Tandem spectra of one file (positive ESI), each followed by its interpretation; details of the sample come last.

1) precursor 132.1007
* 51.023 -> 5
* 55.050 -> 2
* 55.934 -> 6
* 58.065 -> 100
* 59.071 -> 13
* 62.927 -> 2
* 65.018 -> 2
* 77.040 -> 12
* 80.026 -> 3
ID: C6H14NO2+; most likely C6H13NO2 as [M+H]+. No structure assigned. (p = 0.73). Observed at 127 s.
Possible structures (probability): Alanine betaine, CC(C(=O)[O-])[N+](C)(C)C as [M+H]+, p=0.33 | (2-methoxy-2-oxoethyl)-trimethylazanium, COC(=O)C[N+](C)(C)C as [M]+, p=0.07 | Beta-alanine betaine, C[N+](C)(C)CCC(=O)[O-] as [M+H]+, p=0.04 | (3-hydroxy-2-oxopropyl)-trimethylazanium, C[N+](C)(C)CC(=O)CO as [M]+, p=0.04 | other, p=0.52
Peaks: 51.023 C4H3+ (C2H11NO2 lost) | 58.065 C3H8N+ (C3H6O2 lost)

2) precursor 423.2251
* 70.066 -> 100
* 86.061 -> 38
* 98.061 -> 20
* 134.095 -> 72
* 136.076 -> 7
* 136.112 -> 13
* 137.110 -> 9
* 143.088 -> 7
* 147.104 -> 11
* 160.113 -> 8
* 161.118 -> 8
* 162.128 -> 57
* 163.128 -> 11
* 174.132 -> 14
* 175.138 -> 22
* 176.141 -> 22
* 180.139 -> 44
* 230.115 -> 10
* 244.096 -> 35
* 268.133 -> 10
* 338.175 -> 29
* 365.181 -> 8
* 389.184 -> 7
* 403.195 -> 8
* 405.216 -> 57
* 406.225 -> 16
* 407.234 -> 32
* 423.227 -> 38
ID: Best ion formula, uncertain: C25H31N2O4+. (p = 0.54). Observed at 128 s.
Peaks: 70.066 C4H8N+ | 86.061 C4H8NO+ | 98.061 C5H8NO+ | 134.095 C9H12N+ | 136.076 C8H10NO+ | 136.112 C9H14N+ | 160.113 C11H14N+ | 161.118 C8H17O3+ | 162.128 C11H16N+ | 176.141 C12H18N+ | 180.139 C11H18NO+ | 230.115 C14H16NO2+ | 244.096 C14H14NO3+ | 268.133 C17H18NO2+ | 338.175 C21H24NO3+ (C4H7NO lost) | 365.181 C22H25N2O3+ (C3H6O lost) | 389.184 C24H25N2O3+ (CH6O lost) | 405.216 C25H29N2O3+ (H2O lost) | 423.227 C25H31N2O4+ (precursor)

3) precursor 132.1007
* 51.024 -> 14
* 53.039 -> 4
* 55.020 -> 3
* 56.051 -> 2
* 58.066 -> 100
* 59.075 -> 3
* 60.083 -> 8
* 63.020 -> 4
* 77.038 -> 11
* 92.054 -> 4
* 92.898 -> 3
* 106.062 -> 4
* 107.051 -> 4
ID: C6H14NO2+; most likely C6H13NO2 as [M+H]+. No structure assigned. This scan alone may not settle the call. (p = 0.82). Observed at 129 s.
Peaks: 51.024 C4H3+ (C2H11NO2 lost) | 53.039 C4H5+ (C2H9NO2 lost) | 58.066 C3H8N+ (C3H6O2 lost)

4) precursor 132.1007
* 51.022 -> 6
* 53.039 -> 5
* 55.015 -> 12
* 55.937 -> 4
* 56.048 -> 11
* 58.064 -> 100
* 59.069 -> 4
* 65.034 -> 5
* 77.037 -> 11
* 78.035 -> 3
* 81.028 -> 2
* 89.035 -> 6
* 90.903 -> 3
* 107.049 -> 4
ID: Composition C6H14NO2+; not identified further. This scan alone may not settle the call. (p = 0.98). Observed at 130 s.
Possible structures (probability): Alanine betaine, CC(C(=O)[O-])[N+](C)(C)C as [M+H]+, p=0.30 | (2-methoxy-2-oxoethyl)-trimethylazanium, COC(=O)C[N+](C)(C)C as [M]+, p=0.06 | Beta-alanine betaine, C[N+](C)(C)CCC(=O)[O-] as [M+H]+, p=0.04 | (3-hydroxy-2-oxopropyl)-trimethylazanium, C[N+](C)(C)CC(=O)CO as [M]+, p=0.03 | other, p=0.57
Peaks: 51.022 C4H3+ (C2H11NO2 lost) | 53.039 C4H5+ (C2H9NO2 lost) | 56.048 C3H6N+ (C3H8O2 lost) | 58.064 C3H8N+ (C3H6O2 lost)

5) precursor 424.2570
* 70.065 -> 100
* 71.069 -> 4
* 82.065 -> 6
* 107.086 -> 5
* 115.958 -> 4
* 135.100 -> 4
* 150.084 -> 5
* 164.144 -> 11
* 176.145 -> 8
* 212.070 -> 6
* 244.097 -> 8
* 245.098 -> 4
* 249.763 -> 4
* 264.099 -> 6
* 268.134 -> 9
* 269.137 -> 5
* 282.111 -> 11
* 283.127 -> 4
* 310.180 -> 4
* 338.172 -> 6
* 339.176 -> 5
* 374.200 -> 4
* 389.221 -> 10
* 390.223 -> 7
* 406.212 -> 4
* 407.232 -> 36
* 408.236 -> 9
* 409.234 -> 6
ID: Best ion formula, uncertain: C25H34N3O3+. (p = 0.60). Observed at 130 s.
Peaks: 70.065 C4H8N+ | 82.065 C5H8N+ | 107.086 C8H11+ | 164.144 C11H18N+ | 212.070 C13H10NO2+ | 244.097 C14H14NO3+ | 264.099 C17H14NO2+ | 268.134 C17H18NO2+ | 282.111 C17H16NO3+ | 310.180 C20H24NO2+ | 338.172 C21H24NO3+ (C4H10N2 lost) | 389.221 C25H29N2O2+ (H2O + NH3 lost) | 407.232 C25H31N2O3+ (NH3 lost)

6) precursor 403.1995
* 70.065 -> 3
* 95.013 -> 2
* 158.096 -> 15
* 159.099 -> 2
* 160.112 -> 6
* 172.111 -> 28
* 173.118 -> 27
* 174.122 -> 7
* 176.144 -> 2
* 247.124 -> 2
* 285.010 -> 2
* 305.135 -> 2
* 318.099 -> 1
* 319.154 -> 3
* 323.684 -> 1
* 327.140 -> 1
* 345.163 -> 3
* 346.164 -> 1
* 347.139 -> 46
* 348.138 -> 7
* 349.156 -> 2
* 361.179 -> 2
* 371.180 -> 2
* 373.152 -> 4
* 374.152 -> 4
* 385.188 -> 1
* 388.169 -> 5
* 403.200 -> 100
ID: Losses from the precursor: C4H8 to 347.139. Tentative formulas, best first: C25H27N2O3+ (score 0.75, explains 72%). If right, neutral C25H26N2O3, [M+H]+. If C25H27N2O3+: fragment formulas: 373.152 C23H21N2O3+, 361.179 C24H25O3+, 347.139 C21H19N2O3+, 176.144 C12H18N+, 173.118 C9H17O3+, 172.111 C12H14N+, 160.112 C11H14N+, 158.096 C11H12N+, 70.065 C4H8N+. Observed at 130 s.

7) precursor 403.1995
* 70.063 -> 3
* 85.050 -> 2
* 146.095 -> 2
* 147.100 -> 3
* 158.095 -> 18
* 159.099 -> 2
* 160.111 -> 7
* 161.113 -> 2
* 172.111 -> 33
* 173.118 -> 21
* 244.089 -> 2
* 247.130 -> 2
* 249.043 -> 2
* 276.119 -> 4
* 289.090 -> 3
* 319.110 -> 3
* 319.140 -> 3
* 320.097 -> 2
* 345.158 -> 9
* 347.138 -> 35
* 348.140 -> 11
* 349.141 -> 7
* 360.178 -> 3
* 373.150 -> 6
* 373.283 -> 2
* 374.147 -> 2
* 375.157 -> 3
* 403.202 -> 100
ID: Losses from the precursor: C4H8 to 347.138. Small ions: 70.063 C4H8N+. Observed at 131 s.

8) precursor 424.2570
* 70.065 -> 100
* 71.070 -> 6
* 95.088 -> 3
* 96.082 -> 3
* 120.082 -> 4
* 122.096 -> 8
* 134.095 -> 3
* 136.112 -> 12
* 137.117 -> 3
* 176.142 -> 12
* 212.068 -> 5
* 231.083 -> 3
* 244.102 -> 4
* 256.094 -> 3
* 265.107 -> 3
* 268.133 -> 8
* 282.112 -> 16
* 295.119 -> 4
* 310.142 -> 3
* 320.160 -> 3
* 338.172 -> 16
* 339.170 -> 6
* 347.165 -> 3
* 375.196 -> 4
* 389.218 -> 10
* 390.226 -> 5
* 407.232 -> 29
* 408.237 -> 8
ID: Best ion formula, uncertain: C25H34N3O3+. (p = 0.57). Observed at 132 s.
Peaks: 70.065 C4H8N+ | 120.082 C8H10N+ | 122.096 C8H12N+ | 136.112 C9H14N+ | 176.142 C12H18N+ | 212.068 C13H10NO2+ | 268.133 C17H18NO2+ | 282.112 C17H16NO3+ | 338.172 C21H24NO3+ (C4H10N2 lost) | 339.170 C20H23N2O3+ (C5H11N lost) | 389.218 C25H29N2O2+ (H2O + NH3 lost) | 407.232 C25H31N2O3+ (NH3 lost)

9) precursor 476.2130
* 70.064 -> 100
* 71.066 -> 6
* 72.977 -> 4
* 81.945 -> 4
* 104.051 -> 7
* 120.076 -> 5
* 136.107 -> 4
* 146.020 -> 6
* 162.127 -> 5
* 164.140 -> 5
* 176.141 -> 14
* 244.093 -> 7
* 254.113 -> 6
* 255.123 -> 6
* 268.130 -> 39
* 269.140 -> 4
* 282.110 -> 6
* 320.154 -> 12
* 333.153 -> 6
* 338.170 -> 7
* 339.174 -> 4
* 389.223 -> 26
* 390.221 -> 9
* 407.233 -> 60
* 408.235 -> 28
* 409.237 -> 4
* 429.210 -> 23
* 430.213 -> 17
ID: Best ion formula, uncertain: C25H31N3NaO5+. This scan alone may not settle the call. (p = 0.65). Observed at 135 s.
Possible structures for C25H31N3O5 [M+Na]+ (probability): Citrinalin B, CC1(C)CC(=O)c2c(ccc3c2NC(=O)C32CC3([N+](=O)[O-])CN4CCCC4CC3C2(C)C)O1, p=0.30 | Cycloexpansamine B, CC1(C)CC(=O)c2c(O)ccc3c2N1C(=O)C31CC2([N+](=O)[O-])CN3CCCC3CC2C1(C)C, p=0.07 | other, p=0.63
Peaks: 70.064 C4H8N+ | 104.051 C7H6N+ | 120.076 C3H10N3O2+ | 162.127 C11H16N+ | 255.123 C13H19O5+ | 269.140 C14H21O5+ | 320.154 C14H23N3NaO4+ | 339.174 C23H24NaO+ | 390.221 C24H28N3O2+ (CH3NaO3 lost) | 407.233 C25H31N2O3+ (NNaO2 lost) | 430.213 C24H29N3NaO3+ (CH2O2 lost)

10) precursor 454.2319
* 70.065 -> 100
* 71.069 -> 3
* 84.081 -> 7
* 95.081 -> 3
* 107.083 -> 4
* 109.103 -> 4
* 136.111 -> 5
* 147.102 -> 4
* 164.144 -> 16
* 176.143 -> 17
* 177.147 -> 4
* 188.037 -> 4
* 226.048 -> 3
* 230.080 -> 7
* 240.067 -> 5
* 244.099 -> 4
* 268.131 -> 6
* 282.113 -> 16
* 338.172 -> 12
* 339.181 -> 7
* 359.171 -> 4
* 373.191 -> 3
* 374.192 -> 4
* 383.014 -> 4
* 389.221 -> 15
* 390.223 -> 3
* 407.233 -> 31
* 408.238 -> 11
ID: C25H32N3O5+; most likely C25H31N3O5 as [M+H]+. No structure assigned. (p = 0.82). Observed at 136 s.
Possible structures for C25H31N3O5 [M+H]+ (probability): Citrinalin B, CC1(C)CC(=O)c2c(ccc3c2NC(=O)C32CC3([N+](=O)[O-])CN4CCCC4CC3C2(C)C)O1, p=0.49 | Cycloexpansamine B, CC1(C)CC(=O)c2c(O)ccc3c2N1C(=O)C31CC2([N+](=O)[O-])CN3CCCC3CC2C1(C)C, p=0.23 | other, p=0.28
Peaks: 70.065 C4H8N+ | 84.081 C5H10N+ | 136.111 C9H14N+ | 164.144 C11H18N+ | 176.143 C12H18N+ | 230.080 C13H12NO3+ | 282.113 C17H16NO3+

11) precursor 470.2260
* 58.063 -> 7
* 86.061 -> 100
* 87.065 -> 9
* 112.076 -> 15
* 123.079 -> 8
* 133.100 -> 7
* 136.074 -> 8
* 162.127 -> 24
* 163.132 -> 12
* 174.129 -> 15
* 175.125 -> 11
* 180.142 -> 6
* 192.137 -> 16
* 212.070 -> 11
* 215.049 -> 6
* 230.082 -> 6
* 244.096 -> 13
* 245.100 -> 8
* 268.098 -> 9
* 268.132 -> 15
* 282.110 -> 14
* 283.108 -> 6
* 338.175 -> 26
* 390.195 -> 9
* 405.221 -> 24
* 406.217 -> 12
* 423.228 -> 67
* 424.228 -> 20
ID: Best ion formula, uncertain: C25H32N3O6+. (p = 0.58). Observed at 136 s.
Possible structures for C25H31N3O6 [M+H]+ (probability): 17-Hydroxycitrinalin B, CC1(C)CC(=O)c2c(ccc3c2NC(=O)C32CC3([N+](=O)[O-])CN4CCC(O)C4CC3C2(C)C)O1, p=0.20 | other, p=0.80
Peaks: 58.063 C3H8N+ | 86.061 C4H8NO+ | 112.076 C6H10NO+ | 133.100 C10H13+ | 136.074 C8H10NO+ | 162.127 C11H16N+ | 174.129 C12H16N+ | 192.137 C12H18NO+ | 212.070 C13H10NO2+ | 230.082 C13H12NO3+ | 244.096 C14H14NO3+ | 245.100 C11H17O6+ | 268.098 C16H14NO3+ | 268.132 C17H18NO2+ | 283.108 C16H15N2O3+ | 338.175 C21H24NO3+

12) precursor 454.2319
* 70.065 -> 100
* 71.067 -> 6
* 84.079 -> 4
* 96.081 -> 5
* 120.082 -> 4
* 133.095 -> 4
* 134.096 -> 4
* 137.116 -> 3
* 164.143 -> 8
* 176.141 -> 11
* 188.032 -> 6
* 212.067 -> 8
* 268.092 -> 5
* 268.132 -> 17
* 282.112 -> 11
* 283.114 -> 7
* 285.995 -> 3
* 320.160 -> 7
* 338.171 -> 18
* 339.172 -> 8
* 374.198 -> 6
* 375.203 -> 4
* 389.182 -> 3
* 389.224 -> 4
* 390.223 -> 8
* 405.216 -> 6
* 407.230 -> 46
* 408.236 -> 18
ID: C25H32N3O5+; most likely C25H31N3O5 as [M+H]+. No structure assigned. (p = 0.82). Observed at 137 s.
Possible structures for C25H31N3O5 [M+H]+ (probability): Citrinalin B, CC1(C)CC(=O)c2c(ccc3c2NC(=O)C32CC3([N+](=O)[O-])CN4CCCC4CC3C2(C)C)O1, p=0.49 | Cycloexpansamine B, CC1(C)CC(=O)c2c(O)ccc3c2N1C(=O)C31CC2([N+](=O)[O-])CN3CCCC3CC2C1(C)C, p=0.23 | other, p=0.28
Peaks: 70.065 C4H8N+ | 96.081 C6H10N+ | 164.143 C11H18N+ | 188.032 C10H6NO3+ | 212.067 C8H10N3O4+ | 268.092 C11H14N3O5+ | 268.132 C17H18NO2+ | 282.112 C17H16NO3+ | 375.203 C24H27N2O2+ (CH5NO3 lost)

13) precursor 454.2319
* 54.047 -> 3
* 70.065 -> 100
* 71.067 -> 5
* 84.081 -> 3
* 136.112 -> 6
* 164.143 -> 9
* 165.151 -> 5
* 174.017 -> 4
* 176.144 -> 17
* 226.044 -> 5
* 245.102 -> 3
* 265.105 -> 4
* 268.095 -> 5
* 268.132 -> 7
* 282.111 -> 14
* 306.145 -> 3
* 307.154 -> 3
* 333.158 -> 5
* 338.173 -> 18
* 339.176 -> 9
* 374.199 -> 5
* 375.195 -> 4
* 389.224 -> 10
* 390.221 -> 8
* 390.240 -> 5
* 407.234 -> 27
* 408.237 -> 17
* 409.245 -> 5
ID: C25H32N3O5+; most likely C25H31N3O5 as [M+H]+. No structure assigned. (p = 0.82). Observed at 138 s.
Possible structures for C25H31N3O5 [M+H]+ (probability): Citrinalin B, CC1(C)CC(=O)c2c(ccc3c2NC(=O)C32CC3([N+](=O)[O-])CN4CCCC4CC3C2(C)C)O1, p=0.49 | Cycloexpansamine B, CC1(C)CC(=O)c2c(O)ccc3c2N1C(=O)C31CC2([N+](=O)[O-])CN3CCCC3CC2C1(C)C, p=0.23 | other, p=0.28
Peaks: 70.065 C4H8N+ | 136.112 C9H14N+ | 164.143 C11H18N+ | 176.144 C12H18N+ | 226.044 C8H8N3O5+ | 268.132 C17H18NO2+ | 333.158 C21H21N2O2+ | 390.221 C24H28N3O2+ (CH2O2 + H2O lost)

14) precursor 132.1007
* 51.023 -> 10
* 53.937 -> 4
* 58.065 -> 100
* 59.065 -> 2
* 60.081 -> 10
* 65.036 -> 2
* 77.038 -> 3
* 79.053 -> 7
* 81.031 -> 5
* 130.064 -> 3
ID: Composition C6H14NO2+; not identified further. This scan alone may not settle the call. (p = 0.98). Observed at 141 s.
Possible structures (probability): Alanine betaine, CC(C(=O)[O-])[N+](C)(C)C as [M+H]+, p=0.30 | (2-methoxy-2-oxoethyl)-trimethylazanium, COC(=O)C[N+](C)(C)C as [M]+, p=0.06 | Beta-alanine betaine, C[N+](C)(C)CCC(=O)[O-] as [M+H]+, p=0.04 | (3-hydroxy-2-oxopropyl)-trimethylazanium, C[N+](C)(C)CC(=O)CO as [M]+, p=0.03 | other, p=0.57
Peaks: 51.023 C4H3+ (C2H11NO2 lost) | 58.065 C3H8N+ (C3H6O2 lost) | 60.081 C3H10N+ (C3H4O2 lost) | 79.053 C6H7+ (2 H2O + NH3 lost)

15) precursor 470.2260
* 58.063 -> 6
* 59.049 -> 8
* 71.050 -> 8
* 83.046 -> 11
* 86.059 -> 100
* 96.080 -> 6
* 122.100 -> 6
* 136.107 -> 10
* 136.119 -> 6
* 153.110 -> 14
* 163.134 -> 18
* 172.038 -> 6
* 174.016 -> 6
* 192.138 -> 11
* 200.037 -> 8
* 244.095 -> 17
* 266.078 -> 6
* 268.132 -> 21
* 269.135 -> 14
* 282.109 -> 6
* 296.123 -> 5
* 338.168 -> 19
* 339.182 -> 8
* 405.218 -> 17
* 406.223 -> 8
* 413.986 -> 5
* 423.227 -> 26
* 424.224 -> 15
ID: Best ion formula, uncertain: C25H32N3O6+. (p = 0.80). Observed at 141 s.
Possible structures for C25H31N3O6 [M+H]+ (probability): 17-Hydroxycitrinalin B, CC1(C)CC(=O)c2c(ccc3c2NC(=O)C32CC3([N+](=O)[O-])CN4CCC(O)C4CC3C2(C)C)O1, p=0.15 | other, p=0.85
Peaks: 58.063 C3H8N+ | 59.049 C3H7O+ | 71.050 C4H7O+ | 86.059 C4H8NO+ | 96.080 C6H10N+ | 136.107 C4H14N3O2+ | 172.038 C10H6NO2+ | 192.138 C12H18NO+ | 268.132 C17H18NO2+ | 269.135 C14H21O5+ | 296.123 C13H18N3O5+ | 338.168 C16H24N3O5+ | 424.224 C24H30N3O4+ (CH2O2 lost)

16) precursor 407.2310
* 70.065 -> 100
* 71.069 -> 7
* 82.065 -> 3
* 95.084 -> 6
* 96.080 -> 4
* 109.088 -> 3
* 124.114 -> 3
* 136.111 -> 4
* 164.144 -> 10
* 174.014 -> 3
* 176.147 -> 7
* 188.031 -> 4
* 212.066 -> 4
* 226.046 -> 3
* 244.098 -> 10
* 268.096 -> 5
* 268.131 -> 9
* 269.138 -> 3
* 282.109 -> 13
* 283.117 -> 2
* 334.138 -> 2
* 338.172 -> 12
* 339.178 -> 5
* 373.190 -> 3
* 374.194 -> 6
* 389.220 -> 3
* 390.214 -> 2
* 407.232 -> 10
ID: Small ions: 164.144 C11H18N+, 70.065 C4H8N+. Tentative formulas, best first: C17H35N4O5S+ (score 0.16, explains 95%). Observed at 142 s.

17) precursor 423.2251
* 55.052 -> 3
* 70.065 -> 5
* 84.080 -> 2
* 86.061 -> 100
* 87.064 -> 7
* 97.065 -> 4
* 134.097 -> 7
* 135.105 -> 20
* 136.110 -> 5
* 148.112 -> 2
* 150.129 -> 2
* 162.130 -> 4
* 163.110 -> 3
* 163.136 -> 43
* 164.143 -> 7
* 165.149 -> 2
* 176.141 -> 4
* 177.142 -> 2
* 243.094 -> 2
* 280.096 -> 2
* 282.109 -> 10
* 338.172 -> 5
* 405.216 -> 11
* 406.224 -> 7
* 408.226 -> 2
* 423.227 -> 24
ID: Best ion formula, uncertain: C25H31N2O4+. (p = 0.59). Observed at 143 s.
Peaks: 70.065 C4H8N+ | 86.061 C4H8NO+ | 134.097 C9H12N+ | 164.143 C11H18N+ | 282.109 C17H16NO3+ | 338.172 C21H24NO3+ (C4H7NO lost) | 405.216 C25H29N2O3+ (H2O lost) | 423.227 C25H31N2O4+ (precursor)

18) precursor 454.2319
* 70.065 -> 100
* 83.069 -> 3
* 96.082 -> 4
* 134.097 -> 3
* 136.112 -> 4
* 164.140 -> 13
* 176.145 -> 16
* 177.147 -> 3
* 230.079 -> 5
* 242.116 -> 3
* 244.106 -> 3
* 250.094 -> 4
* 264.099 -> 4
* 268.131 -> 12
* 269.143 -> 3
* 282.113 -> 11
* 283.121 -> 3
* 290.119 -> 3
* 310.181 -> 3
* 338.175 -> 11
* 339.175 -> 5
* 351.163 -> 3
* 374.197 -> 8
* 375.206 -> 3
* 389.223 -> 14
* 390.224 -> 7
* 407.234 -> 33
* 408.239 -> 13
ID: C25H32N3O5+; most likely C25H31N3O5 as [M+H]+. No structure assigned. (p = 0.82). Observed at 146 s.
Possible structures for C25H31N3O5 [M+H]+ (probability): Citrinalin B, CC1(C)CC(=O)c2c(ccc3c2NC(=O)C32CC3([N+](=O)[O-])CN4CCCC4CC3C2(C)C)O1, p=0.49 | Cycloexpansamine B, CC1(C)CC(=O)c2c(O)ccc3c2N1C(=O)C31CC2([N+](=O)[O-])CN3CCCC3CC2C1(C)C, p=0.23 | other, p=0.28
Peaks: 70.065 C4H8N+ | 164.140 C6H18N3O2+ | 176.145 C12H18N+ | 282.113 C17H16NO3+ | 338.175 C21H24NO3+ | 374.197 C21H28NO5+ (C4H4N2 lost)

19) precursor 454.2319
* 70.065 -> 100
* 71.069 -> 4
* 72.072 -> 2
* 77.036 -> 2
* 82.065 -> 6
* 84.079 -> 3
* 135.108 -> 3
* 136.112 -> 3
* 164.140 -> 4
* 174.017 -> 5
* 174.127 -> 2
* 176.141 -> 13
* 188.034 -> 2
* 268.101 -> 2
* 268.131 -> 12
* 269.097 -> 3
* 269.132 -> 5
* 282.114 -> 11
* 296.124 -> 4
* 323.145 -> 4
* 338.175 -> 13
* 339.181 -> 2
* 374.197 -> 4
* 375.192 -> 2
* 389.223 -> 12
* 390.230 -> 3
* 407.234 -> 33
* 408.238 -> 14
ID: C25H32N3O5+; most likely C25H31N3O5 as [M+H]+. No structure assigned. (p = 0.83). Observed at 147 s.
Possible structures for C25H31N3O5 [M+H]+ (probability): Citrinalin B, CC1(C)CC(=O)c2c(ccc3c2NC(=O)C32CC3([N+](=O)[O-])CN4CCCC4CC3C2(C)C)O1, p=0.49 | Cycloexpansamine B, CC1(C)CC(=O)c2c(O)ccc3c2N1C(=O)C31CC2([N+](=O)[O-])CN3CCCC3CC2C1(C)C, p=0.23 | other, p=0.28
Peaks: 70.065 C4H8N+ | 82.065 C5H8N+ | 176.141 C12H18N+ | 282.114 C17H16NO3+ | 338.175 C21H24NO3+ | 374.197 C21H28NO5+ (C4H4N2 lost)

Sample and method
The study covers: Scopulariopsis sp, Beauveria sp.
Mass spectrometer: 6545 Quadrupole Time-of-Flight
Preparation in this study: Fungal cultures on agar, extracted with ethyl acetate, analysed by LC-MS/MS on a 6545 Q-TOF (positive mode) for GNPS networking.
This injection: extract: ethyl acetate; material: fungal culture extract; strain: CMB-F318
Project: FISH LIBRARY Lipodepsipeptides
